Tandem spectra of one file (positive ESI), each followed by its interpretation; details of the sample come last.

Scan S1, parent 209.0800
strong (>30%): 149.0233 [C8H5O3+ loss of C3H8O]
medium (5-30%): 138.9926 209.0804 [C11H13O4+ (precursor)] 182.1908 120.9820 139.1230 206.0711 100.1118 149.0603 [C9H9O2+ loss of C2H4O2] 128.9540 191.1069 148.9888 181.9246 122.9804 140.9903
weak (<5%): 167.0338 [C8H7O4+ loss of C3H6] 153.1379
Annotation: Best ion formula, uncertain: C11H13O4+. Retention time: 180 s.

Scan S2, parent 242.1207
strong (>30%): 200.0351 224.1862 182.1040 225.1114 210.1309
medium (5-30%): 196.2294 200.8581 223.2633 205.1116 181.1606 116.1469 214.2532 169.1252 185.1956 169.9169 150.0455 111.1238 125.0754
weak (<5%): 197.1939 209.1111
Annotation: Best ion formula, uncertain: C12H20NO2S+. This scan alone may not settle the call. Much of the strong signal is not assigned to this ion. Retention time: 186 s.

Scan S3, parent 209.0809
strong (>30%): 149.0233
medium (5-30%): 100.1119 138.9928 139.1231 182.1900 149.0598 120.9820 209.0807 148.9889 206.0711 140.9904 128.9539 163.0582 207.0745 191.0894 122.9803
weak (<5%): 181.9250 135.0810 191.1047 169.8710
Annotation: Best ion formula, uncertain: C11H13O4+. Retention time: 201 s.

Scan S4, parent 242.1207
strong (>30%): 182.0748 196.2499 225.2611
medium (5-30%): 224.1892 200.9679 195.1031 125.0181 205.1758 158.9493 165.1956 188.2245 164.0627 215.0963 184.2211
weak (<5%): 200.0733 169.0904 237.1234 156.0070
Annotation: Best ion formula, uncertain: C12H20NO2S+. This scan alone may not settle the call. Much of the strong signal is not assigned to this ion. Retention time: 219 s.

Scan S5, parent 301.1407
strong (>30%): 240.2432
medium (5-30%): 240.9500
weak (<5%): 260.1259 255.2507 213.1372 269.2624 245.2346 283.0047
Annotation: The ion is C16H22NaO4+. This ion alone may not settle the call. Retention time: 298 s.

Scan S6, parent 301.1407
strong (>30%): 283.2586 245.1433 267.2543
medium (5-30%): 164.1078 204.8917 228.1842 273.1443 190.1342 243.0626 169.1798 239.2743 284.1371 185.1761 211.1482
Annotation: Best ion formula, uncertain: C16H22NaO4+. This scan alone may not settle the call. Retention time: 349 s.

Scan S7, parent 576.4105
strong (>30%): 133.0859 [C6H13O3+] 277.2163 [C18H29O2+] 233.1900 [C16H25O+] 165.0911 [C10H13O2+]
medium (5-30%): 177.1121 [C8H17O4+] 121.0647 [C8H9O+] 209.1173 [C12H17O3+] 447.2588 [C22H39O9+] 147.0805 [C10H11O+] 321.2425 259.2058 [C18H27O+] 559.3849 [C30H55O9+ loss of NH3] 191.1067 [C12H15O2+] 221.1384 [C10H21O5+]
weak (<5%): 131.0704 [C6H11O3+] 167.1067 [C10H15O2+] 149.0961 211.1328 359.2064 403.2325 235.1330 163.1119 175.0964 193.1221 275.2365 303.2319 315.1800 265.1648 231.1743 253.1442 271.1538 255.1596 163.0754 576.4112 [C30H58NO9+ (precursor)] 207.1382 117.0908
Annotation: Tentatively Anapoe-X-114, CC(C)(C)CC(C)(C)c1ccc(OCCOCCOCCOCCOCCOCCOCCOCCO)cc1 (C30H54O9, [M+NH4]+). Retention time: 349 s.
Chance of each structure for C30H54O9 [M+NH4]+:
- 61% Anapoe-X-114, CC(C)(C)CC(C)(C)c1ccc(OCCOCCOCCOCCOCCOCCOCCOCCO)cc1
- 39% other

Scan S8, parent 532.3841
strong (>30%): 133.0859 277.2164 [C18H29O2+ (piece *CCOCCOc1ccc(C(C)(C)CC(C)(C)C)cc1)] 165.0911 [C10H13O2+] 233.1901 [C16H25O+ (piece *CCOc1ccc(C(C)(C)CC(C)(C)C)cc1)] 403.2328 [C20H35O8+ (piece *c1ccc(OCCOCCOCCOCCOCCOCCOCCO)cc1)] 121.0648 [C8H9O+] 177.1122
medium (5-30%): 209.1173 [C12H17O3+] 515.3582 [C28H51O8+ loss of NH3] 147.0806 [C10H11O+] 321.2426 315.1803 [C16H27O6+] 359.2063 [C18H31O7+] 191.1066 [C12H15O2+] 259.2059 [C18H27O+]
weak (<5%): 221.1384 149.0962 [C10H13O+] 167.1068 271.1543 211.1331 131.0703 235.1328 163.1120 275.2366 303.2322 175.0967 193.1223 253.1430 231.1747 532.3865 [C28H54NO8+ (precursor)] 371.1632 279.1584 471.3310 227.1290 207.1381 163.0755
Annotation: Likely CC(C)(C)CC(C)(C)c1ccc(OCCOCCOCCOCCOCCOCCOCCO)cc1 (C28H50O8, [M+NH4]+). Class: Benzene and substituted derivatives. Retention time: 353 s.
Chance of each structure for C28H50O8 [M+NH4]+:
- 74% CC(C)(C)CC(C)(C)c1ccc(OCCOCCOCCOCCOCCOCCOCCO)cc1
- 26% other

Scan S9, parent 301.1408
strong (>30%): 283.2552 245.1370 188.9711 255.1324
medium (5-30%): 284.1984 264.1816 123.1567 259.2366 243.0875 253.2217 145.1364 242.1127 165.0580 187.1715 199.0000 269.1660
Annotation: The ion is C16H22NaO4+. This ion alone may not settle the call. Retention time: 381 s.

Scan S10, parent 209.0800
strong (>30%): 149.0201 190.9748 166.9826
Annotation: Reads as calcium adduct ion (CaC5H17N2O4+). This scan alone may not settle the call. Retention time: 410 s.

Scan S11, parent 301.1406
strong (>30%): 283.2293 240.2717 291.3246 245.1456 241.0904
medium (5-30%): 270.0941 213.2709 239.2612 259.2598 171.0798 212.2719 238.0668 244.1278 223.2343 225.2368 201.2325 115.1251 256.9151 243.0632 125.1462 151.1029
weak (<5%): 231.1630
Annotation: The ion is C16H22NaO4+. This ion alone may not settle the call. Retention time: 423 s.

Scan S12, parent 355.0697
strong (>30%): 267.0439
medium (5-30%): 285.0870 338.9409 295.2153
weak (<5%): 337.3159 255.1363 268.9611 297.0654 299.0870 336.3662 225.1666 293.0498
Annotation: Reads as siloxane background ion. This scan alone may not settle the call. Retention time: 444 s.

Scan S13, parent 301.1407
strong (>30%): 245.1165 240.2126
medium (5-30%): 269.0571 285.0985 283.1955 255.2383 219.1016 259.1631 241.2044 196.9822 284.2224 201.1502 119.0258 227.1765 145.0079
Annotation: The ion is C16H22NaO4+. This ion alone may not settle the call. Retention time: 450 s.

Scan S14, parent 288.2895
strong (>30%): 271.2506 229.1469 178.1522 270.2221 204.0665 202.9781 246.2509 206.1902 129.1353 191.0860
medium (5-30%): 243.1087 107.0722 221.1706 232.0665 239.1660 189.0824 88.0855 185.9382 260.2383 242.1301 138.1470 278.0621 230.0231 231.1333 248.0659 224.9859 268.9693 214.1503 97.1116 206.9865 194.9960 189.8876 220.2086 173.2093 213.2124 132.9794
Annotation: Best ion formula, uncertain: C17H38NO2+. Retention time: 460 s.

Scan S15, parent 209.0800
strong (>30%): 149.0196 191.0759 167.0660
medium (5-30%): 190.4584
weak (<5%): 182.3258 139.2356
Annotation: Likely formula C11H12O4 ([M+H]+, ion C11H13O4+). Much of the strong signal is not assigned to this ion. Retention time: 464 s.

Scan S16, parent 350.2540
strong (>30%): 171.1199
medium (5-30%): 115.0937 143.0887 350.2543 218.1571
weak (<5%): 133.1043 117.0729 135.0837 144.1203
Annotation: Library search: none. Formula candidates: C18H40NOS2+, score 0.10. Retention time: 475 s.

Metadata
MS platform: LTQ Velos ETD
Study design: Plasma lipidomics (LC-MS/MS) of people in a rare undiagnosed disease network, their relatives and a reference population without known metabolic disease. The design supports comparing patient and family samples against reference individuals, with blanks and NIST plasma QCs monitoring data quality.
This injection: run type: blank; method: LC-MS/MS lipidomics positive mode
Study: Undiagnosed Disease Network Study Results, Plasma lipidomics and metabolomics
